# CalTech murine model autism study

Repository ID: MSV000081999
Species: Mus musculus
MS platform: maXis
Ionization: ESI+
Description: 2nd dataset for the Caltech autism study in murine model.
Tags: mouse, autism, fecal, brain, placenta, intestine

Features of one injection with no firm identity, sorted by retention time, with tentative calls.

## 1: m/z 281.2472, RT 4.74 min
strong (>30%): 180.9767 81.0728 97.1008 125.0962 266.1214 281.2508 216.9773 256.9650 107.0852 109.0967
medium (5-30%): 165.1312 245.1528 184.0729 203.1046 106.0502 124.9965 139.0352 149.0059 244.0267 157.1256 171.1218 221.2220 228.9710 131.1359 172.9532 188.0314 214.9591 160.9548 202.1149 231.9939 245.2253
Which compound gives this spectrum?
Best ion formula, uncertain: C18H33O2+. Much of the strong signal is not assigned to this ion.

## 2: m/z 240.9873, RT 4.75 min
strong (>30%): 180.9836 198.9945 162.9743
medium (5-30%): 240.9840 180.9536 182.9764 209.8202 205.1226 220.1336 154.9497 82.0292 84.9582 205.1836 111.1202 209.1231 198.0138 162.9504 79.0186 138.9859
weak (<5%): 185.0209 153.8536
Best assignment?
Likely inorganic or metal-containing ion. Estimated probability 0.80.

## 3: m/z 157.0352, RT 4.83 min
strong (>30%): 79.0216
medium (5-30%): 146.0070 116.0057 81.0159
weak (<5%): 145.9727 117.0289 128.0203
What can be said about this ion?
Best ion formula, uncertain: C4H13O2S2+. Estimated probability 0.89.

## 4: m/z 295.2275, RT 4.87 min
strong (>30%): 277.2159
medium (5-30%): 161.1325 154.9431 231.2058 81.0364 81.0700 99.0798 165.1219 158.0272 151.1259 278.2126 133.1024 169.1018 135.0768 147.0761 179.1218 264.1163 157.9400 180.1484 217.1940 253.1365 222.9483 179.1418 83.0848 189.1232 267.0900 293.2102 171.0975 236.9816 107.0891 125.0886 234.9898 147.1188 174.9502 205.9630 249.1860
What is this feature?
Best ion formula, uncertain: C18H31O3+. Estimated probability 0.84.

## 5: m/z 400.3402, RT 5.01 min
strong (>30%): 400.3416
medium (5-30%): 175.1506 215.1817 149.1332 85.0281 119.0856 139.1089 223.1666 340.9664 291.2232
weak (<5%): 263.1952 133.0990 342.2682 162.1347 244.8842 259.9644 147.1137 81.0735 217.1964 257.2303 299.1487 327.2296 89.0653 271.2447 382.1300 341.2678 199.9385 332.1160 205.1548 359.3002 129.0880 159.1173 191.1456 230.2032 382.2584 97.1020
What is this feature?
Neutral losses: C3H9N to 341.2678. Low-mass fragments fit 159.1173 C12H15+, 149.1332 C11H17+, 119.0856 C9H11+, 97.1020 C7H13+, 85.0281 C4H5O2+. Formula: undetermined. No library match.

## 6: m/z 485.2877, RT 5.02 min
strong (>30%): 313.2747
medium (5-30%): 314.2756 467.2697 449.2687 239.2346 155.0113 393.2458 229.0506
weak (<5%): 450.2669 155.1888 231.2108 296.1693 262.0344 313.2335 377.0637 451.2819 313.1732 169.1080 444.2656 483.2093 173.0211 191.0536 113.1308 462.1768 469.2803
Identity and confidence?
Tentatively the lipid LPG 16:0 (C22H45O9P, [M+H]+). A better scan would help confirm this. Estimated probability 0.69.

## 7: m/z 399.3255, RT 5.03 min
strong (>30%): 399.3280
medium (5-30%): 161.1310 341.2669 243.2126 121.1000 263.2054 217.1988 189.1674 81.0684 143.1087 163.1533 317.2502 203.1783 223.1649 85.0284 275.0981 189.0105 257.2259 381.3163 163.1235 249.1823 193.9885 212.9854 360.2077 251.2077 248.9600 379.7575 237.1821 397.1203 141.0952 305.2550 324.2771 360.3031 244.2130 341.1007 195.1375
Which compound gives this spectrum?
Neutral losses: H2O to 381.3163. Best ion formula, uncertain: C27H43O2+.

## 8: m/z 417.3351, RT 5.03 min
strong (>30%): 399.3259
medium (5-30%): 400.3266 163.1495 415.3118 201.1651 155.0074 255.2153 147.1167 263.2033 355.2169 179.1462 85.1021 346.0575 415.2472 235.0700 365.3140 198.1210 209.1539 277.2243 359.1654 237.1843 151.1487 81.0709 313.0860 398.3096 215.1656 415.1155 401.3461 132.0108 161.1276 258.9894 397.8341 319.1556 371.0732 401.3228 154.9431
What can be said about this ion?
Neutral losses: H2O to 399.3259. Low-mass fragments fit 151.1487 C11H19+, 147.1167 C11H15+. Ranked ion formulas (unconfirmed): C27H45O3+, score 0.48. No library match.

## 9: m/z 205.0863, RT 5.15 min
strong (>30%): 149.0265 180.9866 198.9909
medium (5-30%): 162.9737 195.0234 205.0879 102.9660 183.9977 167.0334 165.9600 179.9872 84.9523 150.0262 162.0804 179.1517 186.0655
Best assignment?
Composition C12H13O3+; not identified further. A better scan would help confirm this. Much of the strong signal is not assigned to this ion.

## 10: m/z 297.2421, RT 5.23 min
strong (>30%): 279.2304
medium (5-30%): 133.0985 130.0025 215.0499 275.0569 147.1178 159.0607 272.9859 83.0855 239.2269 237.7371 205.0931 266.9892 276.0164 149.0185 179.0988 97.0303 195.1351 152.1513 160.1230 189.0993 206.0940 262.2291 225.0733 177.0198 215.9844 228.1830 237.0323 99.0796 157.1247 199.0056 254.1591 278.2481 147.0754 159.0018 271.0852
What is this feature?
Assigned ions: 147.1178 C11H15+, 83.0855 C6H11+. Best ion formula, uncertain: C18H33O3+.

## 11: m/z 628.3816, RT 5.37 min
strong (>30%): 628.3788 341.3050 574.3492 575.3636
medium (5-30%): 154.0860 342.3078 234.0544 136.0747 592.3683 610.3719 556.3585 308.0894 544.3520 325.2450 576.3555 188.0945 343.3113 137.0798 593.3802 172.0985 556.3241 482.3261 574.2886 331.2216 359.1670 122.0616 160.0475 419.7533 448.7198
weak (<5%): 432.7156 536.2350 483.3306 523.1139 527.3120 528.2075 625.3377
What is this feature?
Neutral losses: H2O to 610.3719, 3 H2O to 574.3492. Formula: undetermined. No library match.

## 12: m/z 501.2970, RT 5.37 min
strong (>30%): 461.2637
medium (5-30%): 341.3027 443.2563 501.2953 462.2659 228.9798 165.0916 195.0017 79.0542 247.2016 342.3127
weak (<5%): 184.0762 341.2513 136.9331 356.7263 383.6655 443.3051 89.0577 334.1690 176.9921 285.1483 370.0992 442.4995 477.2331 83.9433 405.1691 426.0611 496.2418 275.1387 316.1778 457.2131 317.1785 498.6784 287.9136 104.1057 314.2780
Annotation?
Low-mass fragments fit 165.0916 C10H13O2+, 79.0542 C6H7+. Formula: undetermined. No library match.

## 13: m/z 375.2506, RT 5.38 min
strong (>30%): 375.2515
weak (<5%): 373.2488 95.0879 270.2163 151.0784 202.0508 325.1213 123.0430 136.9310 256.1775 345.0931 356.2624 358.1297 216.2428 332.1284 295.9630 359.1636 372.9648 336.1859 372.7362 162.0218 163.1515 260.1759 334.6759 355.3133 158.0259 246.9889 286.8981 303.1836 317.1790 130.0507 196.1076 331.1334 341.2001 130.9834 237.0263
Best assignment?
Composition C21H36NaO4+; not identified further. Another ion of the same compound would help confirm this.

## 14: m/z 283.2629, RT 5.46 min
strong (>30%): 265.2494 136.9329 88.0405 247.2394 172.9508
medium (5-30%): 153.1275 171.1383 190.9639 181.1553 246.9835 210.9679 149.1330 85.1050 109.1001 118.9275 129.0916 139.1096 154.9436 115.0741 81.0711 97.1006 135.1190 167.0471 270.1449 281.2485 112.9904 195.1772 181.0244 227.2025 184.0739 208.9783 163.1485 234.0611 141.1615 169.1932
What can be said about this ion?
Fragment formulas: 171.1383 C10H19O2+, 153.1275 C10H17O+, 149.1330 C11H17+, 129.0916 C7H13O2+, 97.1006 C7H13+. Composition C18H35O2+; not identified further.

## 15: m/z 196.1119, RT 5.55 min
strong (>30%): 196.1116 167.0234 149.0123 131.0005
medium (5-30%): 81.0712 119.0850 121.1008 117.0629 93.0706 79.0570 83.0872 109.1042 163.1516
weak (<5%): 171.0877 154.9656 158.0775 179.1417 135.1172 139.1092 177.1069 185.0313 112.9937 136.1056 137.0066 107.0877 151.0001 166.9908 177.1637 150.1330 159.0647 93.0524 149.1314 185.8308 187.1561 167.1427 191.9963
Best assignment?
Low-mass fragments fit 93.0706 C7H9+. Formula: undetermined. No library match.
